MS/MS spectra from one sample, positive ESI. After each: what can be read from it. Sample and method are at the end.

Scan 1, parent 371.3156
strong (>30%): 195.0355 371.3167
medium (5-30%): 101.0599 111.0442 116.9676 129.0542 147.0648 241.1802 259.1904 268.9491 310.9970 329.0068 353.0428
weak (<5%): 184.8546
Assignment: Composition C22H43O4+; not identified further. A better scan would help confirm this. Eluted at 4.2 min.

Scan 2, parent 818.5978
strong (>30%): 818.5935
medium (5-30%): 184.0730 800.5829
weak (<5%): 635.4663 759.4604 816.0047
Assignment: A weak lead: PC 36:2;O2, C44H84NO10P, [M+H]+. Estimated probability 0.68. Eluted at 4.3 min.
Peaks: 184.0730 = C5H15NO4P+; 635.4663 = C34H68O8P+ loss of C10H17NO2; 800.5829 = C44H83NO9P+ loss of H2O; 818.5935 = C44H85NO10P+ precursor

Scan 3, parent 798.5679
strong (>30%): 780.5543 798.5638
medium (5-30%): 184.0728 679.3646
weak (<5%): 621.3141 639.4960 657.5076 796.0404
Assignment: A weak lead: PC 36:4;O, C44H80NO9P, [M+H]+. A better scan would help confirm this. Estimated probability 0.59. Eluted at 4.8 min.
Peaks: 184.0728 = C5H15NO4P+; 780.5543 = C44H79NO8P+ loss of H2O; 798.5638 = C44H81NO9P+ precursor

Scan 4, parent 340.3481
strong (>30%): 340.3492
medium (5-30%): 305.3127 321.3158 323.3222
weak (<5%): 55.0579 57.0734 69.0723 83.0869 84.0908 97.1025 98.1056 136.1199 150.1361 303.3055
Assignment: Neutral losses: NH3 to 323.3222. Eluted at 4.5 min.

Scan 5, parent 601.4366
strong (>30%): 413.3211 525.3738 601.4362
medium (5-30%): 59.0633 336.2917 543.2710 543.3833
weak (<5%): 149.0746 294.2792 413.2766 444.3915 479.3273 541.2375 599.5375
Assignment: Tentative formulas, best first: C39H57N2O3+ (score 0.17, explains 60%). Eluted at 3.3 min.

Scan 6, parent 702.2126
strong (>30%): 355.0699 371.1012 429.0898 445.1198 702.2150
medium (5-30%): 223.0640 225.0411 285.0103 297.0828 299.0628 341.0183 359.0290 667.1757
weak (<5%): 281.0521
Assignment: Reads as siloxane background ion. Estimated probability 0.95. Eluted at 4.8 min.

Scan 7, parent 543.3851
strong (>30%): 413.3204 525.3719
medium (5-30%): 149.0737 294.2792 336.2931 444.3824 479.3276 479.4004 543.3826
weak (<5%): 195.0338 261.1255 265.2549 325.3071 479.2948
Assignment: Best ion formula, uncertain: C29H55N2O5S+. Estimated probability 0.61. Eluted at 3.3 min.
Candidates for C29H54N2O5S [M+H]+, with the chance of each: CCCCCCCCC=CCCCCCCCC(=O)SCCNC(=O)CCNC(=O)C(O)C(C)(C)CO (in silico) (0.15); something else (0.85)
Peaks: 149.0737 = C5H13N2OS+; 294.2792 = C19H36NO+; 413.3204 = C23H45N2O2S+ loss of C6H10O3; 444.3824 = C29H50NO2+ loss of H5NO3S; 479.3276 = C27H47N2O3S+ loss of C2H8O2; 525.3719 = C29H53N2O4S+ loss of H2O; 543.3826 = C29H55N2O5S+ precursor

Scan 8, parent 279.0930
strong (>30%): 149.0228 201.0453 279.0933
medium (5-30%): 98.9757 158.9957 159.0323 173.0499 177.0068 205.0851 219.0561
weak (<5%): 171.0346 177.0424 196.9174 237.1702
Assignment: Composition C18H16OP+; not identified further. Eluted at 3.0 min.

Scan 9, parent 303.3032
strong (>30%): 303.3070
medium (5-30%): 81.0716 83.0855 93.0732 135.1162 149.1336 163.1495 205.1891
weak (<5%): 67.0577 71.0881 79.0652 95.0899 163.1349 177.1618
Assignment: By mass alone: 135.1162 C10H15+, 83.0855 C6H11+. Eluted at 4.5 min.

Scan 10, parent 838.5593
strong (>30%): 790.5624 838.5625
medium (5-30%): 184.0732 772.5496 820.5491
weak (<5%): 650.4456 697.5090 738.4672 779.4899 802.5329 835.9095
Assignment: Best ion formula, uncertain: C46H81NO10P+. Eluted at 3.6 min.

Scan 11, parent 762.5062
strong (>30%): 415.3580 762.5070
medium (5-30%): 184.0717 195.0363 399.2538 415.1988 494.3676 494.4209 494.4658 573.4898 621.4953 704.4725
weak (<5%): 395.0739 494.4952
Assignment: Best ion formula, uncertain: C43H73NO8P+. Likely class: Glycerophospholipids. Estimated probability 0.59. Eluted at 4.9 min.
Peaks: 184.0717 = C9H12O4+•; 399.2538 = C25H35O4+; 415.3580 = C28H47O2+; 494.4209 = C30H56NO4+; 494.4952 = C32H64NO2+; 762.5070 = C43H73NO8P+ precursor

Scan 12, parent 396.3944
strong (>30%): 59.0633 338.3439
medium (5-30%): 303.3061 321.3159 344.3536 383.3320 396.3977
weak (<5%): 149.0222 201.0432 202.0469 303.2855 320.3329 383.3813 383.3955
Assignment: Composition C24H50N3O+; not identified further. This ion alone may not settle the call. Eluted at 4.5 min.

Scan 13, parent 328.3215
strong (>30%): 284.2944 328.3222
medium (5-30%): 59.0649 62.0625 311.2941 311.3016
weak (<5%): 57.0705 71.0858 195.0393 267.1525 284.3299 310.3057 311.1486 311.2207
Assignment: Ion C20H42NO2+, likely [M+H]+ of C20H41NO2; structure open. Estimated probability 0.77. Eluted at 3.3 min.
Candidates for C20H41NO2 [M+H]+, with the chance of each: N-(1-hydroxyethyl)octadecanamide, CCCCCCCCCCCCCCCCCC(=O)NC(C)O (0.15); something else (0.85)
Peaks: 284.2944 = C18H38NO+ loss of C2H4O; 311.2941 = C20H39O2+ loss of NH3; 328.3222 = C20H42NO2+ precursor

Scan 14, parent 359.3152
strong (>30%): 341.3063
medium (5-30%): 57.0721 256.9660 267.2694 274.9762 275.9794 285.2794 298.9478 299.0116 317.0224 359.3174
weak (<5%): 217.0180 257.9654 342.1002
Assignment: Best ion formula, uncertain: C21H43O4+. Estimated probability 0.59. Eluted at 3.7 min.
Peaks: 267.2694 = C18H35O+ loss of C3H8O3; 285.2794 = C18H37O2+ loss of C3H6O2; 341.3063 = C21H41O3+ loss of H2O; 359.3174 = C21H43O4+ precursor

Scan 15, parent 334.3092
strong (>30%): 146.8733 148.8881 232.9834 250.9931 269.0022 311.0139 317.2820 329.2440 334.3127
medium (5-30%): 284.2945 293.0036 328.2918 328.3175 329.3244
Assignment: Best ion formula, uncertain: C22H40NO+. Some main peaks are unassigned, so the spectrum may be mixed. Eluted at 3.3 min.

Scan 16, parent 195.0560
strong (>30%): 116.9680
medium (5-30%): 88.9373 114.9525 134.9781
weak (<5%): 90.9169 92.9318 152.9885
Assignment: Reads as inorganic or metal-containing ion. Estimated probability 0.80. Eluted at 4.9 min.

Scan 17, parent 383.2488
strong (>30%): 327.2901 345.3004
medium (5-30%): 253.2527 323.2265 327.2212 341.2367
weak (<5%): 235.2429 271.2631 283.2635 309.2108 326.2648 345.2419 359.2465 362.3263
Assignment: Neutral losses: C2H2O to 341.2367, C2H4O2 to 323.2265. Eluted at 3.2 min.

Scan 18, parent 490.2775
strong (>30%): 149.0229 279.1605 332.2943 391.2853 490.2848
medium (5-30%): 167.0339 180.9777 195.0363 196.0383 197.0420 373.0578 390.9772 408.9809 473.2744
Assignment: Best ion formula, uncertain: C25H41NNaO7+. Estimated probability 0.52. Eluted at 3.6 min.
Candidates for C25H41NO7 [M+Na]+, with the chance of each: CCC(C)CC(C)CCC1CCCC(c2c(O)c(C3C(O)C(O)C(O)C3O)cn(C)c2=O)O1 (0.15); something else (0.85)
Peaks: 149.0229 = C8H5O3+; 167.0339 = C8H7O4+; 197.0420 = C7H10NaO5+; 279.1605 = C16H23O4+; 391.2853 = C24H39O4+ loss of CH2NNaO3

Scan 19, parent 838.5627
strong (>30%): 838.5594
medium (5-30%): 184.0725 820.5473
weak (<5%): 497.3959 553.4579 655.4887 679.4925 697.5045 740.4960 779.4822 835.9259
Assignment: Ion C46H81NO10P+, likely [M+H]+ of C46H80NO10P; structure open. Likely class: Glycerophospholipids. Estimated probability 0.76. Eluted at 4.0 min.
Peaks: 184.0725 = C5H15NO4P+; 779.4822 = C43H72O10P+ loss of C3H9N; 820.5473 = C46H79NO9P+ loss of H2O; 838.5594 = C46H81NO10P+ precursor

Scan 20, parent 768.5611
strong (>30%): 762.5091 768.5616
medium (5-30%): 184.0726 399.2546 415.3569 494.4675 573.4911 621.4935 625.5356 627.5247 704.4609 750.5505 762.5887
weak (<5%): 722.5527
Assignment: Best ion formula, uncertain: C43H78NO10+. Estimated probability 0.52. Eluted at 4.9 min.
Peaks: 184.0726 = C9H12O4+•; 399.2546 = C25H35O4+; 415.3569 = C28H47O2+; 621.4935 = C34H69O9+ loss of C9H9NO; 625.5356 = C38H73O6+ loss of C5H5NO4; 627.5247 = C40H69NO4+•; 722.5527 = C42H76NO8+ loss of CH2O2; 750.5505 = C43H76NO9+ loss of H2O; 768.5616 = C43H78NO10+ precursor

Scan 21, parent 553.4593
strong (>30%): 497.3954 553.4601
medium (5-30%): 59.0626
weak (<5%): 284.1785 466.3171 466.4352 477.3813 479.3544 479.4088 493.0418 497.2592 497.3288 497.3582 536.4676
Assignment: Tentative formulas, best first: C32H61N2O5+ (score 0.08, explains 47%). Neutral losses: C4H8 to 497.3954. Eluted at 4.0 min.

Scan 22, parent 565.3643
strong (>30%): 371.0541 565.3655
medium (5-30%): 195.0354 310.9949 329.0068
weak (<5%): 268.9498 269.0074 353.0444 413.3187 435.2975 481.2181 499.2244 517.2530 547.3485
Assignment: Best ion formula, uncertain: C29H54N2NaO5S+. This ion alone may not settle the call. Eluted at 3.3 min.

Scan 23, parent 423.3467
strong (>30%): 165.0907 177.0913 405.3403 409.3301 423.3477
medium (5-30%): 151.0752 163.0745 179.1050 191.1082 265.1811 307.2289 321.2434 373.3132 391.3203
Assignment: Best ion formula, uncertain: C26H47O4+. Estimated probability 0.69. Eluted at 5.0 min.
Peaks: 151.0752 = C9H11O2+; 163.0745 = C10H11O2+; 165.0907 = C10H13O2+; 177.0913 = C11H13O2+; 265.1811 = C16H25O3+ loss of C10H22O; 321.2434 = C20H33O3+ loss of C6H14O; 391.3203 = C25H43O3+ loss of CH4O; 409.3301 = C25H45O4+ loss of CH2; 423.3477 = C26H47O4+ precursor

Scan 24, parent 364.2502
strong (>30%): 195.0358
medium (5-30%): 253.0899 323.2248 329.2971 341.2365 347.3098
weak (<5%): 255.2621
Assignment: Tentative formulas, best first: C18H38NO4S+ (score 0.20, explains 50%). Eluted at 3.2 min.

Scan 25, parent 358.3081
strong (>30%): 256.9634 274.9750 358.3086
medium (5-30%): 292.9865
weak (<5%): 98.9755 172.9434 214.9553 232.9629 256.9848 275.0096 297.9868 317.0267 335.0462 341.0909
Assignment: Composition C22H41NNaO+; not identified further. This ion alone may not settle the call. Eluted at 3.8 min.

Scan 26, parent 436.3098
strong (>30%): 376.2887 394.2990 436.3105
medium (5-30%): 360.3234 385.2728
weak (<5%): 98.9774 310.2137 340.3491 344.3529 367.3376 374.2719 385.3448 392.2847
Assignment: Tentative formulas, best first: C22H46NO5S+ (score 0.45, explains 76%). Neutral losses: C2H2O to 394.2990, C2H4O2 to 376.2887. Eluted at 4.5 min.

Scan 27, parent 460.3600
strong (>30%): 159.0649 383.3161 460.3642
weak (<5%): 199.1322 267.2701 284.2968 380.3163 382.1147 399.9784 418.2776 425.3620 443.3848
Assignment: Best ion formula, uncertain: C25H50NO6+. Eluted at 4.7 min.
Peaks: 159.0649 = C7H11O4+; 383.3161 = C23H43O4+ loss of C2H7NO2; 460.3642 = C25H50NO6+ precursor

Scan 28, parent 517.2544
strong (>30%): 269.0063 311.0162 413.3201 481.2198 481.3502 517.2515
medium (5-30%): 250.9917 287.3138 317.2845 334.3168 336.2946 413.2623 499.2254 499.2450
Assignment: Neutral losses: H2O to 499.2450. Eluted at 3.3 min.

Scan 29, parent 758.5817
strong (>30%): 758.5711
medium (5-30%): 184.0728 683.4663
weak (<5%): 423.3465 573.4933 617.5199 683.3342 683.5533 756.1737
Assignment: A weak lead: SM 36:4;O3, C41H77N2O7P, [M+NH4]+. Estimated probability 0.69. Eluted at 5.0 min.
Peaks: 184.0728 = C5H15NO4P+; 423.3465 = C26H47O4+; 758.5711 = C41H81N3O7P+ precursor

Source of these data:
Organism: Rattus norvegicus
Preparation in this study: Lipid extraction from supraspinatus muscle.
Time: 0 days after surgery
Setting: right shoulder
Health: rotator cuff tear
Material: supraspinatus muscle
Data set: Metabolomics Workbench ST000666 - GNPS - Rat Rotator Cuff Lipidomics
Tags: Metabolomics Workbench, ST000666, MS analysis
